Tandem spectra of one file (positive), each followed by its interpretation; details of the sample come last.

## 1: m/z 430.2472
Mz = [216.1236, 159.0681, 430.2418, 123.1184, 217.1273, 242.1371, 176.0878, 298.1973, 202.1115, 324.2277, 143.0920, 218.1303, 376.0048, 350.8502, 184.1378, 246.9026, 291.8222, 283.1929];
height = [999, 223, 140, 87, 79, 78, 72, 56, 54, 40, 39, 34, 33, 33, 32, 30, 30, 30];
annotation = ["C10H18NO4+", "", "C21H36NO8+ (precursor)", "C9H15+", "", "C12H20NO4+ (loss of C9H16O4)", "", "", "", "", "", "", "", "", "", "", "", ""]
Identity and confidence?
[M+H]+ of C21H35NO8, probably COC(=O)CCC(=O)OCCN1C(C)(C)CC(OC(=O)CCC(=O)OC)CC1(C)C. RT 128 s.
Candidates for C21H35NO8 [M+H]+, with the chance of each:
0.75 COC(=O)CCC(=O)OCCN1C(C)(C)CC(OC(=O)CCC(=O)OC)CC1(C)C
0.25 not listed

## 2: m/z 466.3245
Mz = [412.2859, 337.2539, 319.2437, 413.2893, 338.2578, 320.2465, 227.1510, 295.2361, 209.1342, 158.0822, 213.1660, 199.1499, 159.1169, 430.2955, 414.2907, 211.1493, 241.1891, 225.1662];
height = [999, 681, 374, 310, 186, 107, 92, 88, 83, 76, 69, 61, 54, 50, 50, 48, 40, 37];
annotation = ["C26H38NO3+ (loss of 3 H2O)", "C24H33O+ (loss of C2H11NO5)", "C24H31+ (loss of C2H13NO6)", "", "", "", "", "", "C16H17+", "C7H12NO3+", "C16H21+", "C15H19+", "C12H15+", "C26H40NO4+ (loss of 2 H2O)", "", "C16H19+", "", ""]
Best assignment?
Tentatively glycocholic acid, CC(CCC(=O)NCC(=O)O)C1CCC2C3C(O)CC4CC(O)CCC4(C)C3CC(O)C12C (C26H43NO6, [M+H]+). Class: Steroids and steroid derivatives. RT 155 s.
Candidates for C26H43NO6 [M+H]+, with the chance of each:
0.57 glycocholic acid, CC(CCC(=O)NCC(=O)O)C1CCC2C3C(O)CC4CC(O)CCC4(C)C3CC(O)C12C
0.06 CC(CCC(=O)NCC(=O)O)C1CCC2C3(O)CCC4CC(O)CCC4(C)C3CC(O)C12C
0.37 not listed

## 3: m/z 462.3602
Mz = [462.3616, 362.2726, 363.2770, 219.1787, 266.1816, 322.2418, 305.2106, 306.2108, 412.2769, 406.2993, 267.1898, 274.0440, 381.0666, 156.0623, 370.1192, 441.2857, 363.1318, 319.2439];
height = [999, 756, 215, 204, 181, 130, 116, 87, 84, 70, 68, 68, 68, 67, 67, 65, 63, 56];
annotation = ["C28H48NO4+ (precursor)", "C22H36NO3+ (loss of C6H12O)", "", "", "", "C19H32NO3+ (loss of C9H16O)", "C19H29O3+ (loss of C9H19NO)", "C18H28NO3+ (loss of C10H20O)", "", "C24H40NO4+ (loss of C4H8)", "", "", "", "", "", "", "", ""]
What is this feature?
Ion C28H48NO4+, likely [M+H]+ of C28H47NO4; structure open. This scan alone may not settle the call. RT 167 s.
Candidates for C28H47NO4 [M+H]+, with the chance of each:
0.16 CC(C)(C)c1cc(CCC(=O)OCCN2C(C)(C)CC(O)CC2(C)C)cc(C(C)(C)C)c1O (in silico)
0.06 CC(C)(C)c1cc(CCC(=O)OC2CC(C)(C)N(CCO)C(C)(C)C2)cc(C(C)(C)C)c1O
0.05 CCCCc1cc(CCC(=O)OCCN2C(C)(C)CC(O)CC2(C)C)cc(CCCC)c1O
0.73 not listed

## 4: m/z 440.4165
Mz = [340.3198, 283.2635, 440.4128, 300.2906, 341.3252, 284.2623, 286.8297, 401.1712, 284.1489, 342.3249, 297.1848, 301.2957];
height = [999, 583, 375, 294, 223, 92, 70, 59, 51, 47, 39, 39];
annotation = ["C21H42NO2+ (loss of C6H12O)", "C18H35O2+ (loss of C9H19NO)", "C27H54NO3+ (precursor)", "C18H38NO2+ (loss of C9H16O)", "", "C17H34NO2+ (loss of C10H20O)", "", "", "", "", "", ""]
What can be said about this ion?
Ion C27H54NO3+, likely [M+H]+ of C27H53NO3; structure open. RT 206 s.
Candidates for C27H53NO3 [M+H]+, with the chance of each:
0.22 CCCCCCCCCCCCCCCC(=O)OCCN1C(C)(C)CC(O)CC1(C)C (in silico)
0.78 not listed

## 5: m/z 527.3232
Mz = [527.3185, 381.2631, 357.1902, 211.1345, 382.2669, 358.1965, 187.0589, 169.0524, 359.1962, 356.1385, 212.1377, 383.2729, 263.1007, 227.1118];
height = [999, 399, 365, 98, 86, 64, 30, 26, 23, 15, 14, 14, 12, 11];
annotation = ["C26H48NaO9+ (precursor)", "C20H38NaO5+ (loss of C6H10O4)", "", "C12H19O3+", "", "", "", "", "", "", "", "", "", ""]
What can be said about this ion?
[M+Na]+ of C26H48O9; probably Rha-C10-C10, CCCCCCCC(CC(=O)O)OC(=O)CC(CCCCCCC)OC1OC(C)C(O)C(O)C1O or a near isomer. Class: Fatty Acyls. RT 211 s.
Candidates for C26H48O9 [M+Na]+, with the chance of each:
0.81 Rha-C10-C10, CCCCCCCC(CC(=O)O)OC(=O)CC(CCCCCCC)OC1OC(C)C(O)C(O)C1O
0.19 not listed

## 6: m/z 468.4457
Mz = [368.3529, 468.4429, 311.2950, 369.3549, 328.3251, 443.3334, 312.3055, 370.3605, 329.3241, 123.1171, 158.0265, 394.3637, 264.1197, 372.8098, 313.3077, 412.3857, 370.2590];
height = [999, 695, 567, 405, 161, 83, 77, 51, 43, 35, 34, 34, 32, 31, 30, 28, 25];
annotation = ["C23H46NO2+ (loss of C6H12O)", "C29H58NO3+ (precursor)", "C20H39O2+ (loss of C9H19NO)", "", "C20H42NO2+ (loss of C9H16O)", "", "", "", "", "", "", "", "", "", "", "", ""]
Annotation?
Tentatively CCCCCCCCCCCCCCCCCC(=O)OCCN1C(C)(C)CC(O)CC1(C)C or a related isomer (C29H57NO3, [M+H]+). Class: Fatty Acyls. RT 222 s.
Candidates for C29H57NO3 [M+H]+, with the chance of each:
0.61 CCCCCCCCCCCCCCCCCC(=O)OCCN1C(C)(C)CC(O)CC1(C)C
0.39 not listed

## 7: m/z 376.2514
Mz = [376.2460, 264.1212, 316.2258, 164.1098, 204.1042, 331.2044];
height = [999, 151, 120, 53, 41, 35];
annotation = ["C20H35NNaO4+ (precursor)", "C12H19NNaO4+ (loss of C8H16)", "C18H31NNaO2+ (loss of C2H4O2)", "", "C12H14NO2+ (loss of C8H21NaO2)", ""]
Identity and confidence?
Ion formula probably C20H35NNaO4+. This scan alone may not settle the call. RT 223 s.

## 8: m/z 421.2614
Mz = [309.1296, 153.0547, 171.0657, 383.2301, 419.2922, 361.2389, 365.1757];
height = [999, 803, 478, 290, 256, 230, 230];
annotation = ["C14H22NaO6+ (loss of C8H16)", "", "C8H11O4+", "", "", "", ""]
Which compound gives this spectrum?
Ion formula probably C22H38NaO6+. This scan alone may not settle the call. RT 250 s.

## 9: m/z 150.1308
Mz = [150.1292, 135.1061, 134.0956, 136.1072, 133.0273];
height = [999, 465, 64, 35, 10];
annotation = ["C10H16N+ (precursor)", "", "C9H12N+ (loss of CH4)", "", ""]
What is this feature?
Ion formula probably C10H16N+. RT 261 s.

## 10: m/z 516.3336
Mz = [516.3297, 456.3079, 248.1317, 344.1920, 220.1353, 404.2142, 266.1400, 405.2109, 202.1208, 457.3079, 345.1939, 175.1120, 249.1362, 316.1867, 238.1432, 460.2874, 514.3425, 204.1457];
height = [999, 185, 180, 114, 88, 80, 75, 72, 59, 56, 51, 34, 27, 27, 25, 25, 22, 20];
annotation = ["C28H47NNaO6+ (precursor)", "C26H43NNaO4+ (loss of C2H4O2)", "C14H18NO3+", "", "C13H18NO2+", "", "", "", "C11H17NNaO+", "", "", "", "", "", "", "", "", ""]
Which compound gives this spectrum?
Ion C28H47NNaO6+, likely [M+Na]+ of C28H47NO6; structure open. This scan alone may not settle the call. RT 266 s.

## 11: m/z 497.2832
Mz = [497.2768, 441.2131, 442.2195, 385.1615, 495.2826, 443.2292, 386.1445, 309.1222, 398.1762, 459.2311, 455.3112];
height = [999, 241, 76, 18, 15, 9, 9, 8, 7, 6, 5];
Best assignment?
Composition C28H43NaO4P+; not identified further. This ion alone may not settle the call. RT 273 s.

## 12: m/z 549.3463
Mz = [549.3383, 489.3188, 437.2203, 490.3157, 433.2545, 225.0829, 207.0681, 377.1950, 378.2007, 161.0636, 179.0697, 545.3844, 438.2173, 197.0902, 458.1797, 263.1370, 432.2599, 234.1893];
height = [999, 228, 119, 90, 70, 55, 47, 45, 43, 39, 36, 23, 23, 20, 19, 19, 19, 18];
annotation = ["C29H50NaO8+ (precursor)", "C27H46NaO6+ (loss of C2H4O2)", "C21H34NaO8+ (loss of C8H16)", "", "C23H38NaO6+ (loss of C6H12O2)", "", "C11H11O4+", "C19H30NaO6+ (loss of C10H20O2)", "", "", "", "", "", "", "", "", "", ""]
Annotation?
Ion C29H50NaO8+, likely [M+Na]+ of C29H50O8; structure open. Class: Carboxylic acids and derivatives. RT 295 s.

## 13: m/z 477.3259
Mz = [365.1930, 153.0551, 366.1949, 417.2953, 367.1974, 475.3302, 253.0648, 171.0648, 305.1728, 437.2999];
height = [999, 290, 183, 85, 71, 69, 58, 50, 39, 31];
annotation = ["C18H30NaO6+ (loss of C8H16)", "C8H9O3+", "", "C24H42NaO4+ (loss of C2H4O2)", "", "", "", "", "", ""]
What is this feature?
Ion C26H46NaO6+, likely [M+Na]+ of C26H46O6; structure open. RT 310 s.

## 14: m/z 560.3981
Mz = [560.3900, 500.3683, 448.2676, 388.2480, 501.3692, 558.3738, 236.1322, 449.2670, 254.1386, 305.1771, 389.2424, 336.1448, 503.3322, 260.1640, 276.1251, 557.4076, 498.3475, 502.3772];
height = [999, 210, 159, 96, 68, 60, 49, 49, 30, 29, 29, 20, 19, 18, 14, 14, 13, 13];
annotation = ["C31H55NNaO6+ (precursor)", "C29H51NNaO4+ (loss of C2H4O2)", "C23H39NNaO6+ (loss of C8H16)", "C21H35NNaO4+ (loss of C10H20O2)", "", "", "", "", "", "", "", "C15H23NNaO6+", "C28H48NaO6+ (loss of C3H7N)", "", "", "", "", ""]
Best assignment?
Ion C31H55NNaO6+, likely [M+Na]+ of C31H55NO6; structure open. RT 313 s.

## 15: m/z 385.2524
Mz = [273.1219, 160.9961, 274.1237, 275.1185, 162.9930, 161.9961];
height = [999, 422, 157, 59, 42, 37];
annotation = ["C11H21N4S2+ (loss of C8H16)", "", "", "", "", ""]
Which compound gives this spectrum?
Ion C19H37N4S2+, likely [M+H]+ of C19H36N4S2; structure open. RT 327 s.
Candidates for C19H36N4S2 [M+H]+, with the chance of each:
0.10 6-(dioctylamino)-1H-1,3,5-triazine-2,4-dithione, CCCCCCCCN(CCCCCCCC)c1nc(=S)[nH]c(=S)[nH]1
0.06 6-[bis(2-ethylhexyl)amino]-1H-1,3,5-triazine-2,4-dithione, CCCCC(CC)CN(CC(CC)CCCC)c1nc(=S)[nH]c(=S)[nH]1
0.84 not listed

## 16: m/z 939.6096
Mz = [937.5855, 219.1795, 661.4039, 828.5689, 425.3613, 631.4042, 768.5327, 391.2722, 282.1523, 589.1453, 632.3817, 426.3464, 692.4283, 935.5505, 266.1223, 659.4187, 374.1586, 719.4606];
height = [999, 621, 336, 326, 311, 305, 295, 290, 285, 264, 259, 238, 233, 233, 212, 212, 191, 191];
annotation = ["", "", "", "", "", "", "", "C20H39O7+", "", "", "", "", "", "", "", "", "", ""]
What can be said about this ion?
Ion C56H84NaO10+, likely [M+Na]+ of C56H84O10; structure open. This scan alone may not settle the call. RT 332 s.
Candidates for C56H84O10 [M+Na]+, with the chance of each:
0.41 CC(C)(C)c1cc(CCC(=O)OCC(CO)(COC(=O)CCc2cc(C(C)(C)C)c(O)c(C(C)(C)C)c2)COC(=O)CCc2cc(C(C)(C)C)c(O)c(C(C)(C)C)c2)cc(C(C)(C)C)c1O
0.59 not listed

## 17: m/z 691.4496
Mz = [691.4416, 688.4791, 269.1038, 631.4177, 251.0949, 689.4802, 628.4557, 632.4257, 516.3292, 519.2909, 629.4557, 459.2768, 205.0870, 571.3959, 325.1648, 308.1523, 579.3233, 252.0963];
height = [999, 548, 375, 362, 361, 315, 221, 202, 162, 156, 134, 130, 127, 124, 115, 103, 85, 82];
annotation = ["C37H64NaO10+ (precursor)", "", "", "C35H60NaO8+ (loss of C2H4O2)", "C13H15O5+", "", "", "", "", "C27H44NaO8+ (loss of C10H20O2)", "", "C25H40NaO6+", "C12H13O3+", "", "", "", "C29H48NaO10+ (loss of C8H16)", ""]
Which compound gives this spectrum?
Ion formula probably C37H64NaO10+. RT 333 s.

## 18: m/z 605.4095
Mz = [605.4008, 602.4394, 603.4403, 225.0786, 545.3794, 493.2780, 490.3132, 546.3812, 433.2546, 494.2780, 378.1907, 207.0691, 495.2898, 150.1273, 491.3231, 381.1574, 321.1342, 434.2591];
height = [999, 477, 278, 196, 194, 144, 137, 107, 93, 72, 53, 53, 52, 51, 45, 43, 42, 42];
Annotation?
Ion formula probably C33H58NaO8+. RT 338 s.

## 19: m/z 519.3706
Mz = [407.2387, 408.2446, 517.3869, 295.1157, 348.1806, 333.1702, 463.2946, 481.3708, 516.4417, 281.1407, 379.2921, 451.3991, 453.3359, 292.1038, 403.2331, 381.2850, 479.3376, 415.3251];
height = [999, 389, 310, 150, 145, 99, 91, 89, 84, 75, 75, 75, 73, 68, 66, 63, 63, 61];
annotation = ["C21H36NaO6+ (loss of C8H16)", "", "", "C13H20NaO6+", "", "C17H26NaO5+ (loss of C12H26O)", "", "", "", "C15H21O5+", "", "", "", "", "", "C26H37O2+ (loss of C3H15NaO4)", "", ""]
What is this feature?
Ion C29H52NaO6+, likely [M+Na]+ of C29H52O6; structure open. RT 344 s.

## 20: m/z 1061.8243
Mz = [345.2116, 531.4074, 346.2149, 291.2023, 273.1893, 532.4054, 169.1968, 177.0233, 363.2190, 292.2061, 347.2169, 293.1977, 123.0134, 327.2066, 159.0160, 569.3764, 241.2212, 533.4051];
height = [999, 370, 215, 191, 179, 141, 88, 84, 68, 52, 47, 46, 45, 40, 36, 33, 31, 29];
annotation = ["", "", "", "C15H31O3S+", "", "", "C12H25+", "C6H9O4S+", "", "", "", "", "C3H7O3S+", "C14H31O8+", "", "", "", ""]
What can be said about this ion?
Ion formula probably C60H117O10S2+. This ion alone may not settle the call. RT 362 s.

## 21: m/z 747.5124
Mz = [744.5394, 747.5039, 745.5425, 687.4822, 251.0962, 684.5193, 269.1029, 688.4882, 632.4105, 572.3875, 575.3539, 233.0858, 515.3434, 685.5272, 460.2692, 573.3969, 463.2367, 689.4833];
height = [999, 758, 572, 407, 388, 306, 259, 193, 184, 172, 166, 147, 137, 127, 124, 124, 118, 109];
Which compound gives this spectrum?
Ion formula probably C41H72NaO10+. RT 372 s.

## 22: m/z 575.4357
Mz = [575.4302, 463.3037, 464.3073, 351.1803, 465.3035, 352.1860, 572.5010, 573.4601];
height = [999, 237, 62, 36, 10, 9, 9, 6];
annotation = ["C33H60NaO6+ (precursor)", "C25H44NaO6+ (loss of C8H16)", "", "C17H28NaO6+", "", "", "", ""]
Best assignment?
Ion C33H60NaO6+, likely [M+Na]+ of C33H60O6; structure open. RT 393 s.
Candidates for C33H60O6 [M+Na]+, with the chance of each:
0.30 tris(2-ethylhexyl) cyclohexane-1,2,4-tricarboxylate, CCCCC(CC)COC(=O)C1CCC(C(=O)OCC(CC)CCCC)C(C(=O)OCC(CC)CCCC)C1
0.10 tris(2-ethylhexyl) cyclohexane-1,3,5-tricarboxylate, CCCCC(CC)COC(=O)C1CC(C(=O)OCC(CC)CCCC)CC(C(=O)OCC(CC)CCCC)C1
0.04 tris(2-ethylhexyl) cyclohexane-1,2,3-tricarboxylate, CCCCC(CC)COC(=O)C1CCCC(C(=O)OCC(CC)CCCC)C1C(=O)OCC(CC)CCCC
0.03 tris(6-methylheptyl) cyclohexane-1,2,4-tricarboxylate, CC(C)CCCCCOC(=O)C1CCC(C(=O)OCCCCCC(C)C)C(C(=O)OCCCCCC(C)C)C1
0.53 not listed

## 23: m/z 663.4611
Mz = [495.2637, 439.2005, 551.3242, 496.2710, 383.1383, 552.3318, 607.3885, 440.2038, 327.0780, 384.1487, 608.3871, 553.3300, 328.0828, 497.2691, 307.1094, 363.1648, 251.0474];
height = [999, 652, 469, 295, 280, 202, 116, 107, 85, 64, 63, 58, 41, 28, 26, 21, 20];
annotation = ["C30H40O4P+ (loss of C12H24)", "C26H32O4P+", "", "", "C22H24O4P+", "", "C38H56O4P+ (loss of C4H8)", "", "C18H16O4P+", "", "", "", "", "", "", "", ""]
What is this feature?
[M+H]+ of C42H63O4P, probably Tris(2,4-di-tert-butylphenyl)phosphate, CC(C)(C)c1ccc(OP(=O)(Oc2ccc(C(C)(C)C)cc2C(C)(C)C)Oc2ccc(C(C)(C)C)cc2C(C)(C)C)c(C(C)(C)C)c1. Class: Organic phosphoric acids and derivatives. RT 450 s.
Candidates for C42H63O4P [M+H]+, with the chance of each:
0.84 Tris(2,4-di-tert-butylphenyl)phosphate, CC(C)(C)c1ccc(OP(=O)(Oc2ccc(C(C)(C)C)cc2C(C)(C)C)Oc2ccc(C(C)(C)C)cc2C(C)(C)C)c(C(C)(C)C)c1
0.16 not listed

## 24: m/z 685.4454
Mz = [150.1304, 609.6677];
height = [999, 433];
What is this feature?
Ion formula probably C42H63NaO4P+. This ion alone may not settle the call. RT 460 s.

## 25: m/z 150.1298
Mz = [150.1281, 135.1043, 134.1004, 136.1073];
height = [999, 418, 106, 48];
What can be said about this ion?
Ion formula probably C10H16N+. This scan alone may not settle the call. RT 582 s.

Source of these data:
Listed for the study as a whole: unidentified soil organisms, unidentified plant colonizing microorganisms
Mass spectrometer: micrOTOF-Q II
Preparation in this study: Swabs soaked in ethyl acetate used to sample plant surfaces and soil; extracts analysed by LC-MS on a micrOTOF-Q II.
Extract: ethyl acetate
Material: leaf swab
Dataset: Tomato Plant 3D Swabs with controls
